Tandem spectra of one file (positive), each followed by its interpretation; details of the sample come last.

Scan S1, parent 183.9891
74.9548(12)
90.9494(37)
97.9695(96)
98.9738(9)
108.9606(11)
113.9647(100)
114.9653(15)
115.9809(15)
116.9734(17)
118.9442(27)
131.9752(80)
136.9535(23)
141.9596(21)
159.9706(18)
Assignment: Likely inorganic or metal-containing ion. It comes off at 0.5 min.

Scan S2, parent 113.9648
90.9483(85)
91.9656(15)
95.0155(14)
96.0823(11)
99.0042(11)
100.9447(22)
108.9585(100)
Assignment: Reads as iron adduct ion (FeC2H4NO+). It comes off at 0.6 min.

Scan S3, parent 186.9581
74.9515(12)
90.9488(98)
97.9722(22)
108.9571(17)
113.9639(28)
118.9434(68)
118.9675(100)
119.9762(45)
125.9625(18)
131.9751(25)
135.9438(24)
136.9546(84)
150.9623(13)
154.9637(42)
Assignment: Likely inorganic or metal-containing ion. It comes off at 0.6 min.

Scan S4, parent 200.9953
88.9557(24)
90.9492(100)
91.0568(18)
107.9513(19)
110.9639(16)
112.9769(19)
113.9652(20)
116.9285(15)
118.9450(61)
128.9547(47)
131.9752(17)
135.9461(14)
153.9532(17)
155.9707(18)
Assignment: Unknown. It comes off at 0.6 min.

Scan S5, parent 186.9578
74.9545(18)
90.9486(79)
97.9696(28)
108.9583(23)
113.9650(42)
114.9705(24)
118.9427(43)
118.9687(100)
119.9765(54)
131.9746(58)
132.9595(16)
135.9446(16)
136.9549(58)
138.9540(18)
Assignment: Likely inorganic or metal-containing ion. A better scan would help confirm this. It comes off at 0.6 min.

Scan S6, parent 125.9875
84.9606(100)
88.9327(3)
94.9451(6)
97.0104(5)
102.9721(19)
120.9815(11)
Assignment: Likely inorganic or metal-containing ion. It comes off at 0.6 min.

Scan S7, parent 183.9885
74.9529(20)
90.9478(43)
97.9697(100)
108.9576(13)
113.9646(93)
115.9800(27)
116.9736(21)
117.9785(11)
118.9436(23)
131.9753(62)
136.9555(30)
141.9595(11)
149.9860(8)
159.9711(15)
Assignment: Likely inorganic or metal-containing ion. It comes off at 0.4 min.

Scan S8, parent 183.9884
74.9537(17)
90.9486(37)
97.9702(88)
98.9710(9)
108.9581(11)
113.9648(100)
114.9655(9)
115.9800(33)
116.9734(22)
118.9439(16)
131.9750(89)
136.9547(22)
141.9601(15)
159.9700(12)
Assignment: Likely inorganic or metal-containing ion. It comes off at 0.6 min.

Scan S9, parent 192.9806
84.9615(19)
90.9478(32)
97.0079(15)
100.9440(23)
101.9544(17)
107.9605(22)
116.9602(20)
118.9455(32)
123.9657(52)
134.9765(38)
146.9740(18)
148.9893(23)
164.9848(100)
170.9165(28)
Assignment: Neutral losses: CO to 164.9848, CH2O2 to 146.9740. It comes off at 0.6 min.

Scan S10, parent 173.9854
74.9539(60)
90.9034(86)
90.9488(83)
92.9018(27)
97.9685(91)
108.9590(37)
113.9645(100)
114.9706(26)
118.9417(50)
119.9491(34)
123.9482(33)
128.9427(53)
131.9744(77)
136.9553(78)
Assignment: Likely inorganic or metal-containing ion. It comes off at 0.4 min.

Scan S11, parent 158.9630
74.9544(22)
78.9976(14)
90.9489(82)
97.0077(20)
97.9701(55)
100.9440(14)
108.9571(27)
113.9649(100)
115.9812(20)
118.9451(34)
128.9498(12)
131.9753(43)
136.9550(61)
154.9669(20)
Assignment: Likely inorganic or metal-containing ion. It comes off at 0.6 min.

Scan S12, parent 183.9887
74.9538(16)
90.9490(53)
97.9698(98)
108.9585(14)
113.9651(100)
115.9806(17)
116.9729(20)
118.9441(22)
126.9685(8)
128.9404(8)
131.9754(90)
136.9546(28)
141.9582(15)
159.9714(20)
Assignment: Likely inorganic or metal-containing ion. It comes off at 0.6 min.

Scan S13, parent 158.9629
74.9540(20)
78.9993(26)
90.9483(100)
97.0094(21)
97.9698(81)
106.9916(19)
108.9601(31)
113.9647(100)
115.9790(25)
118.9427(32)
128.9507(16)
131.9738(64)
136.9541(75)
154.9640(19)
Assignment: Likely inorganic or metal-containing ion. It comes off at 0.6 min.

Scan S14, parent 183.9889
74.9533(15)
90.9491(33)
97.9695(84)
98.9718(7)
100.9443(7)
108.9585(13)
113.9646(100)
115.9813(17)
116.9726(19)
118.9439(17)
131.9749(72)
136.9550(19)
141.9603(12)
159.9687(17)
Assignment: Likely inorganic or metal-containing ion. It comes off at 0.6 min.

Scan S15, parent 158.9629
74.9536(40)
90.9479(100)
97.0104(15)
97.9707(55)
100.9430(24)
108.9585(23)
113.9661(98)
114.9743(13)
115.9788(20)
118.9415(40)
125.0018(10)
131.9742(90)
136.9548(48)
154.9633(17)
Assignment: Likely inorganic or metal-containing ion. It comes off at 0.6 min.

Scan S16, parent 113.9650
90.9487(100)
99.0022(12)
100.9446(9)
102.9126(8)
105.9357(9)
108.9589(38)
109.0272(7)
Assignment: Likely inorganic or metal-containing ion. It comes off at 0.5 min.

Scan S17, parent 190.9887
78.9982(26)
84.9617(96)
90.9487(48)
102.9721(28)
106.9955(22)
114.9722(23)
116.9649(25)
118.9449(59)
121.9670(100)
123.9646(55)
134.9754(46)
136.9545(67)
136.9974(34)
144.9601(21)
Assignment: Ranked ion formulas (unconfirmed): C5H5Cl2N4+ (47% of fragment height). It comes off at 0.5 min.

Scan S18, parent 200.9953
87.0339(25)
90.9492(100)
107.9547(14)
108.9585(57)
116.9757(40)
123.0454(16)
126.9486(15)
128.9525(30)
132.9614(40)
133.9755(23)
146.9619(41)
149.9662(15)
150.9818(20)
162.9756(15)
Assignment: Not annotated. It comes off at 0.6 min.

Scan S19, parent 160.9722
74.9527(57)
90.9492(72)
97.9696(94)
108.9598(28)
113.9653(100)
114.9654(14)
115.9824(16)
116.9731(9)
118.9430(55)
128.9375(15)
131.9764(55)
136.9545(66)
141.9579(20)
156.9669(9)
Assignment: Likely inorganic or metal-containing ion. It comes off at 0.5 min.

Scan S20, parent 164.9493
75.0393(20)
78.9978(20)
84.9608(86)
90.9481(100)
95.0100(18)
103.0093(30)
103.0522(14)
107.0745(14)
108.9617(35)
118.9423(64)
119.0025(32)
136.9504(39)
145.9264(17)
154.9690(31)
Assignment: Likely inorganic or metal-containing ion. A better scan would help confirm this. It comes off at 0.8 min.

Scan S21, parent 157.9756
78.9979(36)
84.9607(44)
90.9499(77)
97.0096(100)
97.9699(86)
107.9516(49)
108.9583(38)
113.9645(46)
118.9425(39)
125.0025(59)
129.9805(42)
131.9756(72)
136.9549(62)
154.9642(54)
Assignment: Likely inorganic or metal-containing ion. It comes off at 0.5 min.

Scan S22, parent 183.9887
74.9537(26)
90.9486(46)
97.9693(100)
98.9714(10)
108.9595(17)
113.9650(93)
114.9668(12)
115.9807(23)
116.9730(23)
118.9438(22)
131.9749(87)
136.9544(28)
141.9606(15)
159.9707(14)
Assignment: Likely inorganic or metal-containing ion. It comes off at 0.5 min.

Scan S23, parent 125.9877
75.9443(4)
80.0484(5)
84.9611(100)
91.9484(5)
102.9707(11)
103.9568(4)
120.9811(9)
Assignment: Likely inorganic or metal-containing ion. A better scan would help confirm this. It comes off at 0.6 min.

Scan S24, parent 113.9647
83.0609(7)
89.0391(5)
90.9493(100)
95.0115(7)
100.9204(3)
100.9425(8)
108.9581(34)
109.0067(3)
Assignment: Reads as iron adduct ion (FeC2H4NO+). It comes off at 0.5 min.

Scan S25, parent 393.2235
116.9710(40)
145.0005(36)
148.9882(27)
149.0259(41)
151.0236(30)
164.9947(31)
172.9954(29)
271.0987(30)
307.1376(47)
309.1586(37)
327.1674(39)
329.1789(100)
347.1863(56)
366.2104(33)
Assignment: Neutral losses: HCN to 366.2104. It comes off at 0.7 min.

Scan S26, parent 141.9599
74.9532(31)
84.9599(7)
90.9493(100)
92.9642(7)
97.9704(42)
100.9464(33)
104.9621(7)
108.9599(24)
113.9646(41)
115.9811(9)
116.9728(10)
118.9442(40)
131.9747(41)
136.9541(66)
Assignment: Likely inorganic or metal-containing ion. It comes off at 0.8 min.

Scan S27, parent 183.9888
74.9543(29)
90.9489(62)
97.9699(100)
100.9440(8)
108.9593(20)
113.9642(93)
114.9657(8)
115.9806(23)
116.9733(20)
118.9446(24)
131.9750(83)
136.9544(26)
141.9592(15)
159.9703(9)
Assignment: Likely inorganic or metal-containing ion. It comes off at 0.8 min.

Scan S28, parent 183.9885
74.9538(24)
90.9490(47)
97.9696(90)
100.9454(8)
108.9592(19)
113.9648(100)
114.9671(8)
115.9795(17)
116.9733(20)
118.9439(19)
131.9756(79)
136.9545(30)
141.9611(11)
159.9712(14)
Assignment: Likely inorganic or metal-containing ion. It comes off at 0.6 min.

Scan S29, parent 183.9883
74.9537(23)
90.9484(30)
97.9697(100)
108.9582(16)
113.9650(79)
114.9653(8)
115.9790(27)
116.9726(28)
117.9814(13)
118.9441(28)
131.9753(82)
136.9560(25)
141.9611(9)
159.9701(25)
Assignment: Likely inorganic or metal-containing ion. It comes off at 0.5 min.

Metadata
Mass spectrometer: maXis
Study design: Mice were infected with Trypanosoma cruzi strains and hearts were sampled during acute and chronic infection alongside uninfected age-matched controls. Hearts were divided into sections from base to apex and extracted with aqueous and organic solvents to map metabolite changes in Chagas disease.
Run type: blank
Study: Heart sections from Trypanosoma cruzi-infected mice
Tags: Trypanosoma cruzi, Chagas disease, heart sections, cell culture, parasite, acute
